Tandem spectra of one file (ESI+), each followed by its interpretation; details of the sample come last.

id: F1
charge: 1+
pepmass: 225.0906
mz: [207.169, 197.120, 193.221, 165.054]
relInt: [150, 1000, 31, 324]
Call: Ion formula C15H13O2+; adduct and structure open. This scan alone may not settle the call. Much of the strong signal is not assigned to this ion. It comes off at 251 s.

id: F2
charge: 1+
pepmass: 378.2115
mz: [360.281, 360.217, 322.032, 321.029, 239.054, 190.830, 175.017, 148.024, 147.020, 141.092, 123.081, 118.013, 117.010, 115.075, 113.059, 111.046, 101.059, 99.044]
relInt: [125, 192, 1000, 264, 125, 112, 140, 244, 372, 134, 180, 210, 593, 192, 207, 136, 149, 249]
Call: Ion formula probably C17H32NO8+. This scan alone may not settle the call. It comes off at 251 s.

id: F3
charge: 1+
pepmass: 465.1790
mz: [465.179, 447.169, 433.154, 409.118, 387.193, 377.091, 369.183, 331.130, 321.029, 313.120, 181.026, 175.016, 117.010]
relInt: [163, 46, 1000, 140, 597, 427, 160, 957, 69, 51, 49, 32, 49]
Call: Mass differences fit CH4O to 433.154, C4H8 to 409.118. Tentative formulas, best first: C20H35O8P2+, score 0.76. Top candidate: [M+H]+ of C20H34O8P2. It comes off at 253 s.

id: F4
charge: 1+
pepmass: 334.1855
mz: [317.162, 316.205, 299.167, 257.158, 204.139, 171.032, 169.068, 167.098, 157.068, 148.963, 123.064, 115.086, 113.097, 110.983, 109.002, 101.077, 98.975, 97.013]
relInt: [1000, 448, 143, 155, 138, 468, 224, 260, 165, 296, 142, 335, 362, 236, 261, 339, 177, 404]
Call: Ion formula C15H28NO7+; adduct and structure open. This scan alone may not settle the call. Much of the strong signal is not assigned to this ion. It comes off at 256 s.

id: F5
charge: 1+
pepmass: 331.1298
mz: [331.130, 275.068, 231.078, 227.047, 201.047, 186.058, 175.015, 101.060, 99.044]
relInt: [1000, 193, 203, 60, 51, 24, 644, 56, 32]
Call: Mass differences fit C4H8 to 275.068. Ion formula probably C15H24O6P+. It comes off at 256 s.
Candidates for C15H23O6P [M+H]+, with the chance of each: CCCCOP(=O)(OCC1(CO)COC1)Oc1ccccc1 (in silico): 0.15; other: 0.85

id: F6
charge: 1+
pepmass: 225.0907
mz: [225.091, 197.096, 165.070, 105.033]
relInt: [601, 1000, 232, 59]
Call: Mass differences fit CO to 197.096, C2H4O2 to 165.070. Fragments: 197.096 C14H13O+, 165.070 C13H9+. [M+H-H2O]+ of C15H14O3; best candidate, uncertain: methyl 2-hydroxy-2,2-diphenylacetate, COC(=O)C(O)(c1ccccc1)c1ccccc1. It comes off at 258 s.
Candidates for C15H14O3 [M+H-H2O]+, with the chance of each: methyl 2-hydroxy-2,2-diphenylacetate, COC(=O)C(O)(c1ccccc1)c1ccccc1: 0.69; other: 0.31

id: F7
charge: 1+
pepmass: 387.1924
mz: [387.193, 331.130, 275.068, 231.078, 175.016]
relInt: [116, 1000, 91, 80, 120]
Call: Mass differences fit C4H8 to 331.130. Tentative formulas, best first: C19H32O6P+, score 0.22. It comes off at 259 s.

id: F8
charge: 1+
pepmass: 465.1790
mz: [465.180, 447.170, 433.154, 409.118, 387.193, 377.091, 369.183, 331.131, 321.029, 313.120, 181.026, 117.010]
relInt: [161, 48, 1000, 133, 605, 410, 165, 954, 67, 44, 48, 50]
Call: Mass differences fit CH4O to 433.154, C4H8 to 409.118. Tentative formulas, best first: C20H35O8P2+, score 0.77. Top candidate: [M+H]+ of C20H34O8P2. Assuming C20H35O8P2+: peaks explained: 433.154 C19H31O7P2+, 409.118 C16H27O8P2+, 377.091 C15H23O7P2+, 369.183 C19H30O5P+, 321.029 C11H15O7P2+, 181.026 C5H10O5P+. It comes off at 263 s.

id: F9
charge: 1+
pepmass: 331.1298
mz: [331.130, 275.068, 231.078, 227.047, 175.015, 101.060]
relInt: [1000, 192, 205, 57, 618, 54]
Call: Mass differences fit C4H8 to 275.068. Fragments: 275.068 C11H16O6P+, 231.078 C10H16O4P+, 227.047 C10H12O4P+, 175.015 C6H8O4P+. Ion formula probably C15H24O6P+. It comes off at 269 s.
Candidates for C15H23O6P [M+H]+, with the chance of each: CCCCOP(=O)(OCC1(CO)COC1)Oc1ccccc1 (in silico): 0.15; other: 0.85

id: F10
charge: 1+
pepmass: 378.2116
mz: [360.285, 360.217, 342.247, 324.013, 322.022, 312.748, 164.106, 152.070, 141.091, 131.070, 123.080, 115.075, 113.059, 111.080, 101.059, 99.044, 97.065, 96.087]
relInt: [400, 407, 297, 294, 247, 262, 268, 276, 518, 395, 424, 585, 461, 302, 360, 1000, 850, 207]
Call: Ion formula probably C17H32NO8+. This scan alone may not settle the call. It comes off at 271 s.

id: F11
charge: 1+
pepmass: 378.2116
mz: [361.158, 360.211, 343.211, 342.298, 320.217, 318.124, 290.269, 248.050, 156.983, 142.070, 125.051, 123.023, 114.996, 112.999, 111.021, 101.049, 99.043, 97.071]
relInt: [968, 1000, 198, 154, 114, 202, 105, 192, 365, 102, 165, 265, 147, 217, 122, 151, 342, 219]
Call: Ion formula probably C17H32NO8+. This scan alone may not settle the call. Much of the strong signal is not assigned to this ion. It comes off at 272 s.

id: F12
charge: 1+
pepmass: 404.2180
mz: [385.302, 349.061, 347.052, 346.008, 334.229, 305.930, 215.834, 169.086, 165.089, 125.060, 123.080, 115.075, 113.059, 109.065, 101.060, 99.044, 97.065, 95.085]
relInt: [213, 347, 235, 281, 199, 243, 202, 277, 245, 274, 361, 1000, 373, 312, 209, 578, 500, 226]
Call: Fragments with one fitting formula: 115.075 C6H11O2+, 99.044 C5H7O2+, 97.065 C6H9O+. It comes off at 275 s.

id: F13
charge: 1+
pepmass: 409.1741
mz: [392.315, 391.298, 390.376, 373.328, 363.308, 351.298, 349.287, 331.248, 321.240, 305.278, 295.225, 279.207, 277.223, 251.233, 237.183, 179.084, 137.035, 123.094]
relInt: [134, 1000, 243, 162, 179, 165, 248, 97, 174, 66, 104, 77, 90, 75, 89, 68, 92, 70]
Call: Ion formula probably C23H25N2O5+. This scan alone may not settle the call. Much of the strong signal is not assigned to this ion. It comes off at 278 s.

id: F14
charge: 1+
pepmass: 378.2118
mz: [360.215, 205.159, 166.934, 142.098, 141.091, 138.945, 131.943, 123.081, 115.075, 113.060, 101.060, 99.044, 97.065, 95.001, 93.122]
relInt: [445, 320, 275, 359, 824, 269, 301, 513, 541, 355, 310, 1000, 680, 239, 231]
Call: Ion formula probably C17H32NO8+. This scan alone may not settle the call. It comes off at 279 s.

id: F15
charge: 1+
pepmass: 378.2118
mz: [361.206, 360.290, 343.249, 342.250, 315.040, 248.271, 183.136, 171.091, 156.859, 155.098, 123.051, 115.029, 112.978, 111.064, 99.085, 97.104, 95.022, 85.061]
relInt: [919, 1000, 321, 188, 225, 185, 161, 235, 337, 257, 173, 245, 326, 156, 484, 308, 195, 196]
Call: Ion formula probably C17H32NO8+. This scan alone may not settle the call. Much of the strong signal is not assigned to this ion. It comes off at 280 s.

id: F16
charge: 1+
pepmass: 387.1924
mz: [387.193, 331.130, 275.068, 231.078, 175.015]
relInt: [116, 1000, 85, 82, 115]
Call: Mass differences fit C4H8 to 331.130. Ion formula probably C22H23N6O+. May be an in-source fragment. It comes off at 281 s.

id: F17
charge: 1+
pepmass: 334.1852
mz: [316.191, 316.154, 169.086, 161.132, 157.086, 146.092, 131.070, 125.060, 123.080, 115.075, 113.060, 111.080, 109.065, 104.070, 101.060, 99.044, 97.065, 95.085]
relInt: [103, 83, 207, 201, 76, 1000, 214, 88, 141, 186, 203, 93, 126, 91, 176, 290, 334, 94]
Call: Likely formula C15H24O7 ([M+NH4]+, ion C15H28NO7+). This scan alone may not settle the call. It comes off at 284 s.

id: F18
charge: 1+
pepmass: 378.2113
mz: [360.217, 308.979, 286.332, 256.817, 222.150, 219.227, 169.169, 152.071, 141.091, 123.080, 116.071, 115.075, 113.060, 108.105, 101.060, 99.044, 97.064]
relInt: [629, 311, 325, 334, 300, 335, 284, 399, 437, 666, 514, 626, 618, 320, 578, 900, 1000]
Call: Ion formula probably C17H32NO8+. It comes off at 289 s.

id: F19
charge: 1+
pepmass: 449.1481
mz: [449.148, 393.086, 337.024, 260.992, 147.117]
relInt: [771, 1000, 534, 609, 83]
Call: Mass differences fit C4H8 to 393.086. Fragments with one fitting formula: 147.117 C11H15+. Tentative formulas, best first: C19H31O8P2+, score 0.18. It comes off at 292 s.

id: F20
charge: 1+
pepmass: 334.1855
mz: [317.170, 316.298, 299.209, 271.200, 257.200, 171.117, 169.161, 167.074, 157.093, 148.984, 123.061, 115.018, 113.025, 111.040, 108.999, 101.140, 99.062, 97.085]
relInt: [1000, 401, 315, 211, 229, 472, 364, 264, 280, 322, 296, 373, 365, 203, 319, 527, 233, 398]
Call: Ion formula C15H28NO7+; adduct and structure open. This scan alone may not settle the call. Much of the strong signal is not assigned to this ion. It comes off at 295 s.

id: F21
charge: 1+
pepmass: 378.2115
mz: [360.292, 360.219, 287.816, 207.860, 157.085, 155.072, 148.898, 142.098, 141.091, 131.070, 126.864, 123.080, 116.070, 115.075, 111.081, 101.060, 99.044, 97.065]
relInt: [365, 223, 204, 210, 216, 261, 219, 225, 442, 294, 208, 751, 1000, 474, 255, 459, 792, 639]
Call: Ion formula probably C17H32NO8+. This scan alone may not settle the call. It comes off at 300 s.

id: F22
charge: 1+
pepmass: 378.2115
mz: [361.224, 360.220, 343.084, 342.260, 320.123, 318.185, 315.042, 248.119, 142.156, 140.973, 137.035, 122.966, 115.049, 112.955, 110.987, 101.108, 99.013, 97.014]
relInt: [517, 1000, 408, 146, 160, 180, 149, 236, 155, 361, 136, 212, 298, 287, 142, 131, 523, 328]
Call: Ion formula probably C17H32NO8+. This scan alone may not settle the call. Much of the strong signal is not assigned to this ion. It comes off at 301 s.

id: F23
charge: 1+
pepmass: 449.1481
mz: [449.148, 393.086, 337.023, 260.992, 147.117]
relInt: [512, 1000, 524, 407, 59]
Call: Mass differences fit C4H8 to 393.086. Fragments with one fitting formula: 147.117 C11H15+. Tentative formulas, best first: C19H31O8P2+, score 0.15. It comes off at 304 s.

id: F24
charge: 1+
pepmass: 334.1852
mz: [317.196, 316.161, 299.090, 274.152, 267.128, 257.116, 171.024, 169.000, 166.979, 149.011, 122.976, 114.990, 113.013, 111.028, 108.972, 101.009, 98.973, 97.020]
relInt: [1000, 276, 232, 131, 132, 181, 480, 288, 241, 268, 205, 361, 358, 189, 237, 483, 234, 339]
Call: Ion formula C15H28NO7+; adduct and structure open. This scan alone may not settle the call. Much of the strong signal is not assigned to this ion. It comes off at 307 s.

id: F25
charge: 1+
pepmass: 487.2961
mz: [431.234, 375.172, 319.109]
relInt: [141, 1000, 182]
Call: Mass differences fit C4H8 to 431.234. Assigned ions: 431.234 C25H36O4P+, 375.172 C21H28O4P+, 319.109 C17H20O4P+. [M+H]+ of C29H43O4P; best candidate, uncertain: CC(C)(C)c1cc2c(c(C(C)(C)C)c1)OP(=O)(O)Oc1c(cc(C(C)(C)C)cc1C(C)(C)C)C2. It comes off at 308 s.
Candidates for C29H43O4P [M+H]+, with the chance of each: CC(C)(C)c1cc2c(c(C(C)(C)C)c1)OP(=O)(O)Oc1c(cc(C(C)(C)C)cc1C(C)(C)C)C2: 0.53; CC(C)(C)c1ccc2c(C(C)(C)C)c1Cc1c(C(C)(C)C)ccc(c1C(C)(C)C)OP(=O)(O)O2: 0.04; COP1(=O)Oc2c(cc(C(C)(C)C)cc2C(C)(C)C)-c2cc(C(C)(C)C)cc(C(C)(C)C)c2O1: 0.04; CC(C)(C)c1cc2c(c(C(C)(C)C)c1)Cc1c(cc(C(C)(C)C)cc1C(C)(C)C)OP(=O)(O)O2: 0.04; other: 0.35

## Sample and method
MS platform: LTQ Velos ETD
Study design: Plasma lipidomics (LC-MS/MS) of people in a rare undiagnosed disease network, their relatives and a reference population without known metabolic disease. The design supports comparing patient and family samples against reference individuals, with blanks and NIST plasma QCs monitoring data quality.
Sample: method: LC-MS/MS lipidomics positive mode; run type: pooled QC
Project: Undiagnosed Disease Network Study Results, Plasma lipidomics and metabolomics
